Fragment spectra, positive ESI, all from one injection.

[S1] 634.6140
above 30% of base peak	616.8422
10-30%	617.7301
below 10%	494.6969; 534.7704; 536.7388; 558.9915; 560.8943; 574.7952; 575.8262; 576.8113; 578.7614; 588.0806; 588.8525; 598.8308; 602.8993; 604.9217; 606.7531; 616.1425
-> Likely inorganic or metal-containing ion. Estimated probability 0.65. Retention time: 63.3 min.

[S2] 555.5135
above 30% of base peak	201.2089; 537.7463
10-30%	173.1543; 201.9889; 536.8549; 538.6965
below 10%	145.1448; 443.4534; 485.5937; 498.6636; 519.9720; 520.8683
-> Fragments with one fitting formula: 173.1543 C10H21O2+, 145.1448 C6H17N4+. Retention time: 63.3 min.

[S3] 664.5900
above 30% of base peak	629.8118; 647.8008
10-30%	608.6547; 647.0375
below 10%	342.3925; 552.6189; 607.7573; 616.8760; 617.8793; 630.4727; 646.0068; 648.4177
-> Likely inorganic or metal-containing ion. Estimated probability 0.65. Retention time: 63.4 min.

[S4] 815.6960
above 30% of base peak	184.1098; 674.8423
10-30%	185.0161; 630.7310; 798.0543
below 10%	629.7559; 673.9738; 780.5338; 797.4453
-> Probably SM 42:1;O2, C47H96N2O6P, as [M]+. Estimated probability 0.74. Retention time: 63.4 min.
Peaks:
- 184.1098 = C6H19NO3P+

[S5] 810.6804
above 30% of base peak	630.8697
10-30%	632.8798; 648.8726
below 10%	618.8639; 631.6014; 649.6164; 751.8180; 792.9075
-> Best ion formula, uncertain: C48H92NO8+. Some main peaks are unassigned, so the spectrum may be mixed. Retention time: 63.4 min.

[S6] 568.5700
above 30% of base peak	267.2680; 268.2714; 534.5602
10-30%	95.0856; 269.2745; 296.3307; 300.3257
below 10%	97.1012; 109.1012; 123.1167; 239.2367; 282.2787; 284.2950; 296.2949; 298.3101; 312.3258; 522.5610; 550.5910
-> Fragments with one fitting formula: 109.1012 C8H13+, 97.1012 C7H13+, 95.0856 C7H11+. Retention time: 63.4 min.

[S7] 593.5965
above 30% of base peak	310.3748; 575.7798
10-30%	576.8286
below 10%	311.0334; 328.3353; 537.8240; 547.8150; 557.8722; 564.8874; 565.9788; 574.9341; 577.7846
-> Likely inorganic or metal-containing ion. Estimated probability 0.65. Retention time: 63.4 min.

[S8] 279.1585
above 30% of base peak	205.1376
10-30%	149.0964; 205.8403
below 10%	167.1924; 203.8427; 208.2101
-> Composition C16H23O4+; not identified further. A better scan would help confirm this. Some main peaks are unassigned, so the spectrum may be mixed. Retention time: 63.4 min.

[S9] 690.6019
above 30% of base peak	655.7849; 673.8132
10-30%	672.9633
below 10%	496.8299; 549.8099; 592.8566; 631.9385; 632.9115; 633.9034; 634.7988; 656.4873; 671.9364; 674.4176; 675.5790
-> Composition C43H80NO5+; not identified further. A better scan would help confirm this. Some main peaks are unassigned, so the spectrum may be mixed. Retention time: 63.5 min.

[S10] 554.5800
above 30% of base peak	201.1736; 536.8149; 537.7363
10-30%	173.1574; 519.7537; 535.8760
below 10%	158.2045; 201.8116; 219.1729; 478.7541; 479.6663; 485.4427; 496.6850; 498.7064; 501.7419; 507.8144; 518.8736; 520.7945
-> Likely inorganic or metal-containing ion. Estimated probability 0.65. Retention time: 63.5 min.

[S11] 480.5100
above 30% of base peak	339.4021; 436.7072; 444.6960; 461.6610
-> Likely inorganic or metal-containing ion. Estimated probability 0.65. Retention time: 63.5 min.

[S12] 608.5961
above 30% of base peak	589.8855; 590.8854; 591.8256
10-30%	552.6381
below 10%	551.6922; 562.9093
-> Best ion formula, uncertain: C39H78NO3+. A better scan would help confirm this. Retention time: 63.5 min.

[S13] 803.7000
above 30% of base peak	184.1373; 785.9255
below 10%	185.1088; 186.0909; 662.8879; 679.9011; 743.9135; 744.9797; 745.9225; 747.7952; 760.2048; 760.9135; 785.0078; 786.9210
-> Likely formula C46H95N2O6P ([M+H]+, ion C46H96N2O6P+). A better scan would help confirm this. Estimated probability 0.76. Retention time: 63.5 min.

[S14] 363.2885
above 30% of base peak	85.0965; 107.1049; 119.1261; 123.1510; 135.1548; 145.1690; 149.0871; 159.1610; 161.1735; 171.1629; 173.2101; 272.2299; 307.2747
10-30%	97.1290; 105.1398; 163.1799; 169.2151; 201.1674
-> Composition C23H39O3+; not identified further. A better scan would help confirm this. Some main peaks are unassigned, so the spectrum may be mixed. Retention time: 63.6 min.

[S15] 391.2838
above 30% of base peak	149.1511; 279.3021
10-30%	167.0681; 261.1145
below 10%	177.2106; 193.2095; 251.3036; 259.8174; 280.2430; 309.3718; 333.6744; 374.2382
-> Best ion formula, uncertain: C24H39O4+. A better scan would help confirm this. Some main peaks are unassigned, so the spectrum may be mixed. Retention time: 63.6 min.

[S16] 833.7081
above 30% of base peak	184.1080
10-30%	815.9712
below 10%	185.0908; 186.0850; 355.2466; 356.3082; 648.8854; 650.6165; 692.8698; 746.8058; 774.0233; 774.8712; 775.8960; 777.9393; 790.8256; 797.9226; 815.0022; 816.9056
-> Best ion formula, uncertain: C47H98N2O7P+. A better scan would help confirm this. Retention time: 63.6 min.

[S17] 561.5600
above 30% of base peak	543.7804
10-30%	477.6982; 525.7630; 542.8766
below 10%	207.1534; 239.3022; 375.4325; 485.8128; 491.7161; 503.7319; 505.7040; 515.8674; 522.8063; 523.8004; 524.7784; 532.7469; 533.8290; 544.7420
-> Likely inorganic or metal-containing ion. Estimated probability 0.65. Retention time: 63.6 min.

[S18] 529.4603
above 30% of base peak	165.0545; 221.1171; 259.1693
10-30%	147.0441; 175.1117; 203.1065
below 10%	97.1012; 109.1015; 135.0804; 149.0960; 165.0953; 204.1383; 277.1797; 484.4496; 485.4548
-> [M+H]+ of C35H60O3; a weak lead is CCCCCCCCCCCCCCCCCCOC(=O)C=Cc1cc(C(C)(C)C)c(O)c(C(C)(C)C)c1 or something close to it. Likely class: Fatty Acyls. Estimated probability 0.70. Retention time: 63.6 min.
Peaks:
- 147.0441 = C9H7O2+
- 165.0545 = C9H9O3+
- 175.1117 = C12H15O+
- 203.1065 = C13H15O2+
- 221.1171 = C13H17O3+
- 259.1693 = C17H23O2+
Structure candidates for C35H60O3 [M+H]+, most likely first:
- CCCCCCCCCCCCCCCCCCOC(=O)C=Cc1cc(C(C)(C)C)c(O)c(C(C)(C)C)c1, p=70%
- none of these, p=30%

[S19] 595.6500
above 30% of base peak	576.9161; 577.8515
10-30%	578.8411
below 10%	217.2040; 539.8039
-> Likely inorganic or metal-containing ion. Estimated probability 0.65. Retention time: 63.7 min.

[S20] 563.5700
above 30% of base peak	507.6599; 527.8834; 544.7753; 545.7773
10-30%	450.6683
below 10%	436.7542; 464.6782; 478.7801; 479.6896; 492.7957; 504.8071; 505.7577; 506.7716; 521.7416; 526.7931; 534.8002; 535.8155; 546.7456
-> Likely inorganic or metal-containing ion. Estimated probability 0.65. Retention time: 63.7 min.

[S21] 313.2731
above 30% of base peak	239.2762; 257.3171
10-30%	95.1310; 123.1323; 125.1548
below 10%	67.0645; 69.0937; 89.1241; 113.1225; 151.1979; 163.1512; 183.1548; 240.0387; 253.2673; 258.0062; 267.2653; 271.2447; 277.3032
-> Composition C19H37O3+; not identified further. A better scan would help confirm this. Some main peaks are unassigned, so the spectrum may be mixed. Retention time: 63.7 min.

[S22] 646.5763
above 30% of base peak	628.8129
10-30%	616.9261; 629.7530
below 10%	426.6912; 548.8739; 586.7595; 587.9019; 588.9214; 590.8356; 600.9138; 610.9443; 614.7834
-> Likely inorganic or metal-containing ion. Estimated probability 0.65. Retention time: 63.7 min.

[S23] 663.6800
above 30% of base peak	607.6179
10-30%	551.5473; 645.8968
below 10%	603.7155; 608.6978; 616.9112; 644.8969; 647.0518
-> Precursor loses C4H8 to 607.6179. Formula candidates: C48H87+ 0.17. Retention time: 63.7 min.

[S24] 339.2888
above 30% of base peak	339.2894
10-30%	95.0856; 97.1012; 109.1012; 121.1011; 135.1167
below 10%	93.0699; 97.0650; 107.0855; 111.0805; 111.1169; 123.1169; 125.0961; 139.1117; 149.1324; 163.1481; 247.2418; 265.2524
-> Likely formula C21H40O4 ([M+H-H2O]+, ion C21H39O3+). Estimated probability 0.84. Retention time: 63.8 min.
Peaks:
- 93.0699 = C7H9+
- 95.0856 = C7H11+
- 97.0650 = C6H9O+
- 97.1012 = C7H13+
- 107.0855 = C8H11+
- 109.1012 = C8H13+
- 111.0805 = C7H11O+
- 111.1169 = C8H15+
- 121.1011 = C9H13+
- 123.1169 = C9H15+
- 125.0961 = C8H13O+
- 135.1167 = C10H15+
- 139.1117 = C9H15O+
- 149.1324 = C11H17+ (loss of C10H22O3)
- 163.1481 = C12H19+ (loss of C9H20O3)
- 247.2418 = C18H31+ (loss of C3H8O3)
- 265.2524 = C18H33O+ (loss of C3H6O2)
- 339.2894 = precursor

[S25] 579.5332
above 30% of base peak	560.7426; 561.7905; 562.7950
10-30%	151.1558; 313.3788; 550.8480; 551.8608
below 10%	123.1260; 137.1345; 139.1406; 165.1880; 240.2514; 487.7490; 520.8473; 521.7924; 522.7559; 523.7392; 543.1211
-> Likely inorganic or metal-containing ion. Estimated probability 0.65. Retention time: 63.8 min.

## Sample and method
Source: Homo sapiens
Mass spectrometer: LTQ Orbitrap Velos
Treatment: icMERS-CoV infection
Method: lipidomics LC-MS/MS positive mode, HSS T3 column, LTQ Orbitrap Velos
Time: 24 h
Material: primary human airway epithelial cells
Study: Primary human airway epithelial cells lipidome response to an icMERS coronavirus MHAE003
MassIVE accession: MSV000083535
